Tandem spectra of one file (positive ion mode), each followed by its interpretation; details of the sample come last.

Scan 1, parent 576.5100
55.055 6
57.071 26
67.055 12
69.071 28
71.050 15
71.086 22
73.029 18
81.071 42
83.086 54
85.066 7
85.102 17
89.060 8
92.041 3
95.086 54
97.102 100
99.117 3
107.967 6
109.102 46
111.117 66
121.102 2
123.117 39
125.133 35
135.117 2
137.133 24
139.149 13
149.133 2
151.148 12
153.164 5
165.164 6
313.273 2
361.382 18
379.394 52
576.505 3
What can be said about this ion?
Formula candidates: C35H66N3O3+ 0.33; C40H66NO+ 0.10. Fragments with one fitting formula: 165.164 C12H21+, 153.164 C11H21+, 151.148 C11H19+, 139.149 C10H19+, 137.133 C10H17+, 125.133 C9H17+, 123.117 C9H15+, 111.117 C8H15+, 109.102 C8H13+, 97.102 C7H13+, 95.086 C7H11+, 89.060 C4H9O2+, 85.102 C6H13+, 83.086 C6H11+, 81.071 C6H9+, 73.029 C3H5O2+, 71.086 C5H11+, 71.050 C4H7O+, 69.071 C5H9+, 67.055 C5H7+, 57.071 C4H9+, 55.055 C4H7+. Observed at 24.5 min.

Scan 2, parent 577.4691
55.055 9 C4H7+
57.071 22 C4H9+
67.055 11 C5H7+
69.071 26 C5H9+
71.050 18 C4H7O+
71.086 24 C5H11+
73.029 7 C3H5O2+
81.071 40 C6H9+
83.086 58 C6H11+
84.089 3
85.066 8 C5H9O+
85.102 16 C6H13+
92.041 4
95.086 46 C7H11+
97.102 100 C7H13+
98.105 6
99.118 2
107.967 5
109.102 40 C8H13+
110.105 3
111.117 69 C8H15+
112.121 3
121.102 2
123.117 35 C9H15+
125.133 39 C9H17+
133.086 2
137.133 24 C10H17+
139.149 13 C10H19+
151.149 12 C11H19+
153.164 3
165.164 6 C12H21+
179.179 2
361.383 17
362.388 5
379.394 48 C26H51O+
380.397 12
Which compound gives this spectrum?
Likely CC(O)CCCCCCCCCCCCCCCCCCCCCC(O)CCOC1OC(CO)C(O)C(O)C1O or a close isomer (C32H64O8, [M+H]+). Class: Fatty Acyls. Observed at 24.6 min.
Structure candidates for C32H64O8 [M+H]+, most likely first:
CC(O)CCCCCCCCCCCCCCCCCCCCCC(O)CCOC1OC(CO)C(O)C(O)C1O 0.39
none of these 0.61

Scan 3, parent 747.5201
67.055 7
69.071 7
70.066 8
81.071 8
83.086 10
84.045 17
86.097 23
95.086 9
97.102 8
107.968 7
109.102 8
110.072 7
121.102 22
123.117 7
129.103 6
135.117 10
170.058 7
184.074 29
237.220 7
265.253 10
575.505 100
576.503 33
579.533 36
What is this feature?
Fragments with one fitting formula: 135.117 C10H15+, 123.117 C9H15+, 121.102 C9H13+, 109.102 C8H13+, 97.102 C7H13+, 95.086 C7H11+, 86.097 C5H12N+, 84.045 C4H6NO+, 83.086 C6H11+, 81.071 C6H9+, 70.066 C4H8N+, 69.071 C5H9+, 67.055 C5H7+. Observed at 24.6 min.

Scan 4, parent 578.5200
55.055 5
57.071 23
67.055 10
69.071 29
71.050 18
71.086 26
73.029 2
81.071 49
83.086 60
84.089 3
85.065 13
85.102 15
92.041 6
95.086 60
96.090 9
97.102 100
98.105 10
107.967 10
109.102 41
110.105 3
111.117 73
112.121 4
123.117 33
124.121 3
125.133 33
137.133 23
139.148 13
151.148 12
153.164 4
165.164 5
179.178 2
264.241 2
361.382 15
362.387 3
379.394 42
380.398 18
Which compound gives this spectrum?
Fragments with one fitting formula: 139.148 C10H19+, 137.133 C10H17+, 125.133 C9H17+, 123.117 C9H15+, 111.117 C8H15+, 109.102 C8H13+, 97.102 C7H13+, 95.086 C7H11+, 85.102 C6H13+, 83.086 C6H11+, 81.071 C6H9+, 71.086 C5H11+, 71.050 C4H7O+, 69.071 C5H9+, 67.055 C5H7+, 57.071 C4H9+, 55.055 C4H7+. Observed at 24.6 min.

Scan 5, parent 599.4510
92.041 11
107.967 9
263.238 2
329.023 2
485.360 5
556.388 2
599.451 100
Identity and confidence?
Ion formula C32H64NaO8+; adduct and structure open. This ion alone may not settle the call. Observed at 24.6 min.

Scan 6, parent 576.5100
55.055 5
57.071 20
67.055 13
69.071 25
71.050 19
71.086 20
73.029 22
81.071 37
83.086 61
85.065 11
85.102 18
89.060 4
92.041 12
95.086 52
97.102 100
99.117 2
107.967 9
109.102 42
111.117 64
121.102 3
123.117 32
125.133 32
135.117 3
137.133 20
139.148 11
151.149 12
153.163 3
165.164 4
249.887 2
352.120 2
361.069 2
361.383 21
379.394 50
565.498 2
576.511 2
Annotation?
Formula candidates: C35H66N3O3+ 0.31; C40H66NO+ 0.11. Fragments with one fitting formula: 151.149 C11H19+, 139.148 C10H19+, 137.133 C10H17+, 125.133 C9H17+, 123.117 C9H15+, 111.117 C8H15+, 109.102 C8H13+, 97.102 C7H13+, 95.086 C7H11+, 85.102 C6H13+, 83.086 C6H11+, 81.071 C6H9+, 73.029 C3H5O2+, 71.086 C5H11+, 71.050 C4H7O+, 69.071 C5H9+, 67.055 C5H7+, 57.071 C4H9+. Observed at 24.7 min.

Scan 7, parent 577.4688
55.055 8 C4H7+
57.071 18 C4H9+
67.055 8 C5H7+
69.071 24 C5H9+
71.050 16 C4H7O+
71.086 19 C5H11+
73.029 9 C3H5O2+
81.071 37 C6H9+
83.086 54 C6H11+
85.065 8 C5H9O+
85.102 17 C6H13+
95.086 50 C7H11+
96.090 2
97.102 100 C7H13+
98.105 7
107.967 6
109.102 38 C8H13+
110.105 3
111.117 60 C8H15+
112.121 3
123.117 34 C9H15+
125.133 25 C9H17+
133.087 3
137.132 17 C10H17+
139.149 11 C10H19+
151.148 12 C11H19+
153.164 3
165.163 3
179.180 2
193.196 2
207.210 3
361.382 14
362.386 4
379.394 38 C26H51O+
380.398 8
447.345 2
Best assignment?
Likely CC(O)CCCCCCCCCCCCCCCCCCCCCC(O)CCOC1OC(CO)C(O)C(O)C1O or a close isomer (C32H64O8, [M+H]+). Class: Fatty Acyls. Observed at 24.7 min.
Structure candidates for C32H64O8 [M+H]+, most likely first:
CC(O)CCCCCCCCCCCCCCCCCCCCCC(O)CCOC1OC(CO)C(O)C(O)C1O 0.39
none of these 0.61

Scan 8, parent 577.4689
55.055 4 C4H7+
55.058 2
57.071 23 C4H9+
67.055 12 C5H7+
69.071 31 C5H9+
71.050 19 C4H7O+
71.086 21 C5H11+
73.029 15 C3H5O2+
81.071 45 C6H9+
83.086 60 C6H11+
85.037 2
85.066 11 C5H9O+
85.102 12 C6H13+
86.097 3
89.061 3
95.086 52 C7H11+
97.102 100 C7H13+
98.105 4
107.968 11
109.102 37 C8H13+
111.117 71 C8H15+
112.121 4
123.117 31 C9H15+
125.133 36 C9H17+
137.133 21 C10H17+
139.149 12 C10H19+
151.149 11 C11H19+
153.164 4 C11H21+
153.191 2
179.181 3
208.856 3
361.384 14
362.386 3
379.393 45 C26H51O+
380.398 11
Identity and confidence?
Likely CC(O)CCCCCCCCCCCCCCCCCCCCCC(O)CCOC1OC(CO)C(O)C(O)C1O or a close isomer (C32H64O8, [M+H]+). Class: Fatty Acyls. Observed at 24.8 min.
Structure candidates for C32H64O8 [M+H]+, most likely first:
CC(O)CCCCCCCCCCCCCCCCCCCCCC(O)CCOC1OC(CO)C(O)C(O)C1O 0.39
none of these 0.61

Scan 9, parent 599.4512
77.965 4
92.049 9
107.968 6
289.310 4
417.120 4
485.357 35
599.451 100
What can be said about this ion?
Ion formula C32H64NaO8+; adduct and structure open. This ion alone may not settle the call. Observed at 24.9 min.

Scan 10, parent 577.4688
55.055 6 C4H7+
57.071 21 C4H9+
67.055 8 C5H7+
69.071 22 C5H9+
71.050 22 C4H7O+
71.086 26 C5H11+
73.029 20 C3H5O2+
81.071 43 C6H9+
83.086 56 C6H11+
85.102 13 C6H13+
89.060 3
95.086 44 C7H11+
97.102 100 C7H13+
98.105 5
107.967 7
109.102 32 C8H13+
111.117 69 C8H15+
112.121 5
119.922 3
123.117 32 C9H15+
125.133 33 C9H17+
137.133 18 C10H17+
151.149 7 C11H19+
165.165 4
249.256 4
361.384 16
379.394 37 C26H51O+
380.396 15
Identity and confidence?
Likely CC(O)CCCCCCCCCCCCCCCCCCCCCC(O)CCOC1OC(CO)C(O)C(O)C1O or a close isomer (C32H64O8, [M+H]+). Class: Fatty Acyls. Observed at 25.0 min.
Structure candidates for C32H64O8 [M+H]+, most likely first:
CC(O)CCCCCCCCCCCCCCCCCCCCCC(O)CCOC1OC(CO)C(O)C(O)C1O 0.39
none of these 0.61

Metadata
Source: Nostoc punctiforme
Instrument: Q Exactive
Preparation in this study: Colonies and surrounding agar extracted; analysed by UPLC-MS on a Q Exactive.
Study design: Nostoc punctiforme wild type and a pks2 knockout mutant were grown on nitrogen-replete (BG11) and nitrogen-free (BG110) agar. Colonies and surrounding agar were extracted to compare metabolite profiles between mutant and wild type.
Run details: strain: ATCC 29133 (PCC 73102); genotype: pks2 knockout; extract: colony and surrounding agar
Project: Nostoc punctiforme ATCC 29133
MassIVE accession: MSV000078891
